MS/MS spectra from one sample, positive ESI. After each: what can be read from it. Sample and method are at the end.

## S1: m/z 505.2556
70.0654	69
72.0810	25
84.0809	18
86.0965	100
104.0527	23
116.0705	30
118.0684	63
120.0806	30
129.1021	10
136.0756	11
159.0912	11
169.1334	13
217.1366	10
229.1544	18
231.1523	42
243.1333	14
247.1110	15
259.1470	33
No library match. No formula scored well. Low-mass fragments fit 159.0912 C10H11N2+, 116.0705 C5H10NO2+, 86.0965 C5H12N+, 84.0809 C5H10N+, 72.0810 C4H10N+, 70.0654 C4H8N+. Possible markers: 86.0965 (leucine or isoleucine immonium), 84.0809 (lysine or pipecolate immonium), 70.0654 (proline immonium). RT 2.6 min.

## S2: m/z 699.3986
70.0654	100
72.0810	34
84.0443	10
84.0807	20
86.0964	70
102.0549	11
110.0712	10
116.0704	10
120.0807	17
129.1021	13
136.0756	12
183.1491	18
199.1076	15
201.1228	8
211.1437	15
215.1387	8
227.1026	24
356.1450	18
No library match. No formula scored well. Low-mass fragments fit 116.0704 C5H10NO2+, 102.0549 C4H8NO2+, 86.0964 C5H12N+, 84.0807 C5H10N+, 84.0443 C4H6NO+, 72.0810 C4H10N+, 70.0654 C4H8N+. Possible markers: 86.0964 (leucine or isoleucine immonium), 84.0807 (lysine or pipecolate immonium), 70.0654 (proline immonium). RT 2.6 min.

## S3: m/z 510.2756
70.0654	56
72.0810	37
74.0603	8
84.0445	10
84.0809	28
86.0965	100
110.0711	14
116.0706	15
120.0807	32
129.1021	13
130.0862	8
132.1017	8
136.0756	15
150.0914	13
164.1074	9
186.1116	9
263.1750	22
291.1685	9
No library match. No formula scored well. Low-mass fragments fit 164.1074 C10H14NO+, 116.0706 C5H10NO2+, 86.0965 C5H12N+, 84.0809 C5H10N+, 84.0445 C4H6NO+, 74.0603 C3H8NO+, 72.0810 C4H10N+, 70.0654 C4H8N+. Possible markers: 84.0809 (lysine or pipecolate immonium), 70.0654 (proline immonium). RT 2.6 min.

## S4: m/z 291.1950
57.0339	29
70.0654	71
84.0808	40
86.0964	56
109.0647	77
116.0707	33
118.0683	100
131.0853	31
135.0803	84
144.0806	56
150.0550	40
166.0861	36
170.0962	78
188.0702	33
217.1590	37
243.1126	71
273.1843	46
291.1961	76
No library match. No formula scored well. Precursor loses H2O to 273.1843. Low-mass fragments fit 131.0853 C10H11+, 86.0964 C5H12N+, 84.0808 C5H10N+, 70.0654 C4H8N+, 57.0339 C3H5O+. Possible markers: 86.0964 (leucine or isoleucine immonium), 84.0808 (lysine or pipecolate immonium), 70.0654 (proline immonium). RT 2.6 min.

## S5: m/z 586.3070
70.0654	71	C4H8N+
72.0810	35	C4H10N+
84.0444	12	C4H6NO+
84.0808	16	C5H10N+
86.0964	100	C5H12N+
102.0549	23	C4H8NO2+
110.0712	8	C5H8N3+
116.0706	9	C5H10NO2+
120.0807	12
129.1022	10
132.1018	8	C6H14NO2+
136.0754	7	C8H10NO+
185.0920	19	C8H13N2O3+
197.1282	8	C10H17N2O2+
213.0868	19	C9H13N2O4+
215.1389	8	C10H19N2O3+
244.0926	11	C9H14N3O5+
342.1293	22	C14H20N3O7+
Tentatively CCC(C)C(NC(=O)C(CC(=O)O)NC(=O)C(NC(=O)C1CCCN1C(=O)C(N)CCC(=O)O)C(C)CC)C(=O)O or a related isomer (C26H43N5O10, [M+H]+). Class: Polypeptides. RT 2.5 min.

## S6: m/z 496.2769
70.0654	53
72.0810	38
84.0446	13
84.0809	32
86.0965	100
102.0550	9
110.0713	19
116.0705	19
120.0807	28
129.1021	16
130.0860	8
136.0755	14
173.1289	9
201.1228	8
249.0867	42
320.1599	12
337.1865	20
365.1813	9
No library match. No formula scored well. Low-mass fragments fit 116.0705 C5H10NO2+, 102.0550 C4H8NO2+, 86.0965 C5H12N+, 84.0809 C5H10N+, 84.0446 C4H6NO+, 72.0810 C4H10N+, 70.0654 C4H8N+. Possible markers: 86.0965 (leucine or isoleucine immonium), 84.0809 (lysine or pipecolate immonium), 70.0654 (proline immonium). RT 2.6 min.

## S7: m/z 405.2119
70.0654	56	C4H8N+
72.0810	30	C4H10N+
84.0444	10	C4H6NO+
84.0809	40	C5H10N+
86.0965	100	C5H12N+
110.0713	14	C5H8N3+
116.0706	29	C5H10NO2+
120.0807	28
129.1021	13
132.0806	14	C9H10N+
132.1015	9	C6H14NO2+
136.0759	10	C8H10NO+
159.0913	14	C10H11N2+
173.1283	31	C8H17N2O2+
187.0864	12	C11H11N2O+
188.0704	40	C11H10NO2+
205.0969	17	C11H13N2O2+
246.1235	13	C13H16N3O2+ (loss of C7H13NO3)
Ion C20H29N4O5+, likely [M+H]+ of C20H28N4O5; structure open. Class: Carboxylic acids and derivatives. This scan alone may not settle the call. RT 2.6 min.
Ranked candidates for C20H28N4O5 [M+H]+: 0.18 CCC(C)C(NC(=O)C(Cc1c[nH]c2ccccc12)NC(=O)C(N)CO)C(=O)O; 0.07 CC(C)CC(NC(=O)C(Cc1c[nH]c2ccccc12)NC(=O)C(N)CO)C(=O)O; 0.75 none of these

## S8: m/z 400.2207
70.0654	28	C4H8N+
72.0810	35	C4H10N+
84.0808	16	C5H10N+
86.0965	100	C5H12N+
110.0711	7	C5H8N3+
116.0705	11	C5H10NO2+
120.0807	10
129.1021	14
132.1018	7	C6H14NO2+
143.1177	15	C7H15N2O+
157.0974	6	C7H13N2O2+
171.1129	8	C8H15N2O2+
188.0684	10	C9H11NNaO2+
212.1070	9	C14H14NO+ (loss of C6H17N2NaO3)
231.1701	6	C11H23N2O3+ (loss of C9H8NNaO)
245.1856	9	C12H25N2O3+ (loss of C8H6NNaO)
255.1490	23	C16H19N2O+ (loss of C4H12NNaO3)
400.2203	26	C20H31N3NaO4+ precursor
Tentatively Val-Ile-Phe, CCC(C)C(NC(=O)C(N)C(C)C)C(=O)NC(Cc1ccccc1)C(=O)O or a related isomer (C20H31N3O4, [M+Na]+). Class: Polypeptides. This ion alone may not settle the call. RT 2.6 min.

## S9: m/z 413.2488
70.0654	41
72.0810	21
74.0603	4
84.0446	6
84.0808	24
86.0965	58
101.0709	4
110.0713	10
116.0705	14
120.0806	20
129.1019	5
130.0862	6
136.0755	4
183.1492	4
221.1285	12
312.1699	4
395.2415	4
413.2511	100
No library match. Candidate ion formulas, none certain: C17H37N2O9+ 0.17. Low-mass fragments fit 116.0705 C5H10NO2+, 101.0709 C4H9N2O+, 86.0965 C5H12N+, 84.0808 C5H10N+, 84.0446 C4H6NO+, 74.0603 C3H8NO+, 72.0810 C4H10N+, 70.0654 C4H8N+. Possible markers: 86.0965 (leucine or isoleucine immonium), 84.0808 (lysine or pipecolate immonium), 70.0654 (proline immonium). RT 2.6 min.

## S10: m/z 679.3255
56.0499	8	C3H6N+
70.0654	84	C4H8N+
72.0810	59	C4H10N+
74.0602	9	C3H8NO+
84.0444	19	C4H6NO+
84.0808	35	C5H10N+
86.0965	100	C5H12N+
101.0707	9	C4H9N2O+
102.0549	14	C4H8NO2+
104.0527	10
110.0712	22	C5H8N3+
116.0705	19	C5H10NO2+
120.0807	47
129.1019	15
136.0755	21	C8H10NO+
143.1183	10	C7H15N2O+
159.0916	15	C10H11N2+
201.1232	8	C9H17N2O3+
Ion formula probably C31H47N6O11+. This scan alone may not settle the call. RT 2.5 min.

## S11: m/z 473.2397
70.0654	42	C4H8N+
72.0810	59	C4H10N+
84.0808	15	C5H10N+
86.0965	100	C5H12N+
114.1025	28	C5H12N3+
116.0705	10	C5H10NO2+
120.0807	11
129.1021	10
131.1290	12	C5H15N4+
132.1017	9	C6H14NO2+
185.1646	10	C10H21N2O+
197.1282	7	C10H17N2O2+
215.1391	23	C10H19N2O3+
229.1183	7	C10H17N2O4+
231.1706	7	C11H23N2O3+
243.1335	18	C11H19N2O4+
297.1112	10	C18H17O4+ (loss of C6H16N4O2)
473.2396	33	C24H33N4O6+ precursor
Ion C24H33N4O6+, likely [M+H]+ of C24H32N4O6; structure open. This scan alone may not settle the call. RT 2.5 min.

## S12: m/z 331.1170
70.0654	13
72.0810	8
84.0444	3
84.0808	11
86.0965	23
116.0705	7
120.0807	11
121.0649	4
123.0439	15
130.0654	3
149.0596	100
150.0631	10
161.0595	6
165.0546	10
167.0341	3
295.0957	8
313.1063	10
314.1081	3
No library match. Candidate ion formulas, none certain: C10H25N2O6P2+ 0.09. Low-mass fragments fit 116.0705 C5H10NO2+, 86.0965 C5H12N+, 84.0808 C5H10N+, 72.0810 C4H10N+, 70.0654 C4H8N+. Possible markers: 86.0965 (leucine or isoleucine immonium). RT 2.5 min.

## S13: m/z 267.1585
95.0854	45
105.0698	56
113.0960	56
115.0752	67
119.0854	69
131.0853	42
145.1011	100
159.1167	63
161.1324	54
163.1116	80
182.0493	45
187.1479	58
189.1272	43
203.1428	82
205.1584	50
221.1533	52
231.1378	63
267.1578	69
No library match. No formula scored well. Precursor loses 2 H2O to 231.1378, CH2O2 to 221.1533, CH2O2 + H2O to 203.1428. Low-mass fragments fit 161.1324 C12H17+, 159.1167 C12H15+, 145.1011 C11H13+, 131.0853 C10H11+, 119.0854 C9H11+, 105.0698 C8H9+, 95.0854 C7H11+. RT 2.5 min.

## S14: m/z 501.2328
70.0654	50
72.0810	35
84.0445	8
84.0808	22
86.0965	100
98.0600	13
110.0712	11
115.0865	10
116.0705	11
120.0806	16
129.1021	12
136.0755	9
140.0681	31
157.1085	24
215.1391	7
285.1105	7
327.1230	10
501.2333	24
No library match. No formula scored well. Low-mass fragments fit 116.0705 C5H10NO2+, 115.0865 C5H11N2O+, 86.0965 C5H12N+, 84.0808 C5H10N+, 84.0445 C4H6NO+, 72.0810 C4H10N+, 70.0654 C4H8N+. Possible markers: 86.0965 (leucine or isoleucine immonium), 84.0808 (lysine or pipecolate immonium), 70.0654 (proline immonium). RT 2.6 min.

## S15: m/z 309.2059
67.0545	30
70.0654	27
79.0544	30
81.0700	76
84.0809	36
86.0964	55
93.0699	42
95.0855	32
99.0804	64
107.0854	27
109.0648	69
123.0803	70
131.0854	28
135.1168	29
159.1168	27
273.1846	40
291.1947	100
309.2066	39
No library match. No formula scored well. Precursor loses H2O to 291.1947, 2 H2O to 273.1846. Low-mass fragments fit 159.1168 C12H15+, 135.1168 C10H15+, 131.0854 C10H11+, 107.0854 C8H11+, 95.0855 C7H11+, 93.0699 C7H9+, 86.0964 C5H12N+, 84.0809 C5H10N+, 81.0700 C6H9+, 79.0544 C6H7+, 70.0654 C4H8N+, 67.0545 C5H7+. Possible markers: 86.0964 (leucine or isoleucine immonium), 84.0809 (lysine or pipecolate immonium), 70.0654 (proline immonium). RT 2.5 min.

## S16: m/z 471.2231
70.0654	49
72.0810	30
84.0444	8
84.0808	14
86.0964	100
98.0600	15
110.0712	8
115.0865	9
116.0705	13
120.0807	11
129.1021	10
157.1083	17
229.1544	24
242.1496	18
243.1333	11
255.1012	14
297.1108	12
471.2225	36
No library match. No formula scored well. Low-mass fragments fit 116.0705 C5H10NO2+, 115.0865 C5H11N2O+, 86.0964 C5H12N+, 84.0808 C5H10N+, 84.0444 C4H6NO+, 72.0810 C4H10N+, 70.0654 C4H8N+. Possible markers: 86.0964 (leucine or isoleucine immonium), 70.0654 (proline immonium). RT 2.5 min.

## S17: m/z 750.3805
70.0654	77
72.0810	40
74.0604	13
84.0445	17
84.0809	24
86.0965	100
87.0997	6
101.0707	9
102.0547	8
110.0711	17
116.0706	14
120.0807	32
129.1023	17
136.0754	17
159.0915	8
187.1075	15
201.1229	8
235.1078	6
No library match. No formula scored well. Low-mass fragments fit 159.0915 C10H11N2+, 116.0706 C5H10NO2+, 102.0547 C4H8NO2+, 101.0707 C4H9N2O+, 86.0965 C5H12N+, 84.0809 C5H10N+, 84.0445 C4H6NO+, 74.0604 C3H8NO+, 72.0810 C4H10N+, 70.0654 C4H8N+. Possible markers: 86.0965 (leucine or isoleucine immonium), 84.0809 (lysine or pipecolate immonium), 84.0445 (glutamate or glutamine fragment). RT 2.6 min.

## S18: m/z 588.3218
70.0654	53	C4H8N+
72.0810	38	C4H10N+
84.0444	11	C4H6NO+
84.0809	16	C5H10N+
86.0965	100	C5H12N+
102.0550	9	C4H8NO2+
104.0528	7
110.0713	13	C5H8N3+
116.0705	18	C5H10NO2+
120.0807	16
129.1020	11
136.0755	10	C8H10NO+
159.0915	7	C10H11N2+
187.1075	7	C8H15N2O3+
197.1278	6	C10H17N2O2+
201.1231	19	C9H17N2O3+
215.1386	8	C10H19N2O3+
229.1182	9	C10H17N2O4+
Ion C26H46N5O10+, likely [M+H]+ of C26H45N5O10; structure open. This scan alone may not settle the call. RT 2.6 min.

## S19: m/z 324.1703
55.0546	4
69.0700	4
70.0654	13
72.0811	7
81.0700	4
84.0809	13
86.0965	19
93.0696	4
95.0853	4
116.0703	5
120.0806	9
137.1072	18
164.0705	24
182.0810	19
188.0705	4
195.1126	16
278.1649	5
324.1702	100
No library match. No formula scored well. Precursor loses CH2O2 to 278.1649. Low-mass fragments fit 137.1072 C8H13N2+, 116.0703 C5H10NO2+, 95.0853 C7H11+, 93.0696 C7H9+, 86.0965 C5H12N+, 84.0809 C5H10N+, 81.0700 C6H9+, 72.0811 C4H10N+, 70.0654 C4H8N+, 69.0700 C5H9+, 55.0546 C4H7+. Possible markers: 86.0965 (leucine or isoleucine immonium), 84.0809 (lysine or pipecolate immonium), 70.0654 (proline immonium). RT 2.6 min.

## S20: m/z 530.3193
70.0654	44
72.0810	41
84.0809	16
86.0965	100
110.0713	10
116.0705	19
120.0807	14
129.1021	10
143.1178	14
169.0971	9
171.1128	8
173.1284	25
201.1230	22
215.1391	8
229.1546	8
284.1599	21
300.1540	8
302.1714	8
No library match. No formula scored well. Low-mass fragments fit 116.0705 C5H10NO2+, 86.0965 C5H12N+, 84.0809 C5H10N+, 72.0810 C4H10N+, 70.0654 C4H8N+. Possible markers: 86.0965 (leucine or isoleucine immonium), 84.0809 (lysine or pipecolate immonium), 70.0654 (proline immonium). RT 2.6 min.

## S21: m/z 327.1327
70.0666	6
84.0821	56
86.0978	9
134.0962	7	C9H12N+ (loss of C9H7NO4)
148.0393	9	C8H6NO2+ (loss of C10H13NO2)
182.0811	5	C9H12NO3+ (loss of C9H7NO)
198.0547	7	C12H8NO2+ (loss of C6H11NO2)
212.0703	14	C13H10NO2+ (loss of C5H9NO2)
236.1066	22	C16H14NO+ (loss of C2H5NO3)
238.0865	4
252.1015	18	C16H14NO2+ (loss of C2H5NO2)
263.1172	14	C17H15N2O+ (loss of CH2O2 + H2O)
264.1010	100	C17H14NO2+ (loss of CH5NO2)
265.1048	19
281.1276	86	C17H17N2O2+ (loss of CH2O2)
282.1321	17
291.1944	5
327.1318	28	C18H19N2O4+ precursor
Ion C18H19N2O4+, likely [M+H]+ of C18H18N2O4; structure open. RT 2.6 min.
Ranked candidates for C18H18N2O4 [M+H]+: 0.18 NC(CCCCN1C(=O)c2cccc3cccc(c23)C1=O)C(=O)O (in silico); 0.82 none of these

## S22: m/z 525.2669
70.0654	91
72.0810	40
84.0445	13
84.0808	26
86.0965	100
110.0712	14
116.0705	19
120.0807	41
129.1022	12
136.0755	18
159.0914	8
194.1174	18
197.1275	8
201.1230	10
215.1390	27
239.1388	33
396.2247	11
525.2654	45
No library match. No formula scored well. Precursor loses C5H7NO3 to 396.2247. Low-mass fragments fit 159.0914 C10H11N2+, 116.0705 C5H10NO2+, 86.0965 C5H12N+, 84.0808 C5H10N+, 84.0445 C4H6NO+, 72.0810 C4H10N+, 70.0654 C4H8N+. Possible markers: 86.0965 (leucine or isoleucine immonium), 84.0808 (lysine or pipecolate immonium), 70.0654 (proline immonium). RT 2.6 min.

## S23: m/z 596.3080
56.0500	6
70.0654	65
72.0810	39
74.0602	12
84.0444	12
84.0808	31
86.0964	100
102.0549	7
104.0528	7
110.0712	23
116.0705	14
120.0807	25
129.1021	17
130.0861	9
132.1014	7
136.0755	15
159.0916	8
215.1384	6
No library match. No formula scored well. Low-mass fragments fit 159.0916 C10H11N2+, 116.0705 C5H10NO2+, 102.0549 C4H8NO2+, 86.0964 C5H12N+, 84.0808 C5H10N+, 84.0444 C4H6NO+, 74.0602 C3H8NO+, 72.0810 C4H10N+, 70.0654 C4H8N+, 56.0500 C3H6N+. Possible markers: 86.0964 (leucine or isoleucine immonium), 84.0808 (lysine or pipecolate immonium), 70.0654 (proline immonium). RT 2.6 min.

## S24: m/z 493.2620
70.0654	59	C4H8N+
72.0810	39	C4H10N+
74.0602	8	C3H8NO+
84.0445	10	C4H6NO+
84.0808	19	C5H10N+
86.0965	100	C5H12N+
102.0550	5	C4H8NO2+
110.0712	38	C5H8N3+
116.0704	11	C5H10NO2+
120.0807	42
129.1021	11
130.0863	5
136.0756	11	C8H10NO+
185.1651	5	C10H21N2O+
201.1226	6	C9H17N2O3+
229.1547	6	C11H21N2O3+
282.1418	9
395.2268	9	C19H31N4O5+ (loss of C5H6O2)
Ion C24H37N4O7+, likely [M+H]+ of C24H36N4O7; structure open. Class: Polypeptides. This scan alone may not settle the call. RT 2.5 min.
Ranked candidates for C24H36N4O7 [M+H]+: 0.12 CC(C)CC(NC(=O)C(N)C(C)C)C(=O)NC(CC(=O)O)C(=O)NC(Cc1ccccc1)C(=O)O (in silico); 0.88 none of these

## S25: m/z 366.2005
60.0448	6	C2H6NO+
70.0654	6	C4H8N+
72.0810	4
84.0808	6	C5H10N+
86.0964	40	C5H12N+
87.0553	10	C3H7N2O+
87.0997	2
116.0705	2
120.0806	21
128.1067	4	C7H14NO+
166.0861	13	C9H12NO2+
173.1283	100	C8H17N2O2+ (loss of C10H11NO3)
174.1320	9
201.1230	20	C9H17N2O3+ (loss of C9H11NO2)
207.1128	4
Tentatively Ser-Leu-Phe, CC(C)CC(NC(=O)C(N)CO)C(=O)NC(Cc1ccccc1)C(=O)O or a related isomer (C18H27N3O5, [M+H]+). RT 2.5 min.
Ranked candidates for C18H27N3O5 [M+H]+: 0.26 Ser-Leu-Phe, CC(C)CC(NC(=O)C(N)CO)C(=O)NC(Cc1ccccc1)C(=O)O; 0.07 Ser-Ile-Phe, CCC(C)C(NC(=O)C(N)CO)C(=O)NC(Cc1ccccc1)C(=O)O; 0.67 none of these

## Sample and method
Sample origin: Mus musculus
Acquired on: Q Exactive
Strain: C57BL/6N
Method: C18 UHPLC, Q Exactive, positive mode
Material: feces
Study: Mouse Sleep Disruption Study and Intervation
